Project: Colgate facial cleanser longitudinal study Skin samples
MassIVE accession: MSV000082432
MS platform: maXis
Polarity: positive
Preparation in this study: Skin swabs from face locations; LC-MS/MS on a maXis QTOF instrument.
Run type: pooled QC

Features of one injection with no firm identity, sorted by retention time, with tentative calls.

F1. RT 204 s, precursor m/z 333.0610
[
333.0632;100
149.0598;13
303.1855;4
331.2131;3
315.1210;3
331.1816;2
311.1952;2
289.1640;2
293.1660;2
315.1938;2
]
Tentative composition C12H14N4NaO4S+. This ion alone may not settle the call.

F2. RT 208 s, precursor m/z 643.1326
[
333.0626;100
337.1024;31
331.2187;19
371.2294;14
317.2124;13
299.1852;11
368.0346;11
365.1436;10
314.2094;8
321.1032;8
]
Ion formula C24H28N8NaO8S2+; adduct and structure open. This scan alone may not settle the call. Estimated probability 0.92.

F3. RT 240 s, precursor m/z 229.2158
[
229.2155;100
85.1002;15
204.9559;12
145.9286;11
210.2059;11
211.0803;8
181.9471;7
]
Tentative composition C14H29O2+.

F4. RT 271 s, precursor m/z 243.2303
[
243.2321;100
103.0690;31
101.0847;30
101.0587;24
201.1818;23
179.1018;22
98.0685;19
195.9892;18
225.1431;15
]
Tentative composition C15H31O2+. This scan alone may not settle the call.

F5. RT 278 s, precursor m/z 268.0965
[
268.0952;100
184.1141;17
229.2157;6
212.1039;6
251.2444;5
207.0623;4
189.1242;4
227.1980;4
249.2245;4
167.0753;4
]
Tentative composition C16H14NO3+.

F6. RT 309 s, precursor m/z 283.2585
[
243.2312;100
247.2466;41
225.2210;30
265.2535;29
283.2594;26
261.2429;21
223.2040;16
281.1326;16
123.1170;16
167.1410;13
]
Unassigned.

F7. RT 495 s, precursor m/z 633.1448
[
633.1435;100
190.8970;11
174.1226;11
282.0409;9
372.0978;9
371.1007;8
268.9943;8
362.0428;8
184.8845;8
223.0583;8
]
Tentative composition C27H30NaO16+. This ion alone may not settle the call. Estimated probability 0.57.

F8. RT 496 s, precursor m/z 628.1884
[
371.0962;100 "C16H19O10+"
372.0984;90
299.0609;86 "C9H15O11+"
223.0643;61
445.1189;54 "C15H25O15+"
357.0623;39 "C18H13O8+"
297.0903;34 "C21H13O2+"
87.0412;34
359.0366;28 "C17H11O9+"
168.1012;26 "C9H14NO2+"
]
Tentative composition C27H34NO16+. Estimated probability 0.61.

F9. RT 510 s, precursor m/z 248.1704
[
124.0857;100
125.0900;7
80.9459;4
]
Tentative composition C12H19N6+. The selected precursor is its M+1 isotope peak. Estimated probability 0.75.

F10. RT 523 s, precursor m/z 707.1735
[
707.1833;100 "C30H36NaO18+ (precursor)"
447.1339;14
373.0952;12
579.9999;12
355.0698;9
87.0435;9 "C4H7O2+"
374.1024;8
301.0611;8
357.0714;6
297.0849;6
]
Tentative composition C30H36NaO18+. This ion alone may not settle the call. Estimated probability 0.72.

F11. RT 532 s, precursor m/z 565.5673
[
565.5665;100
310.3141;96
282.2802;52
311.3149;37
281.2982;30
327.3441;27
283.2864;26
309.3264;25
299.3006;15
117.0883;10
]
Ion formula C36H73N2O2+; adduct and structure open. This scan alone may not settle the call. Much of the strong signal is not assigned to this ion.
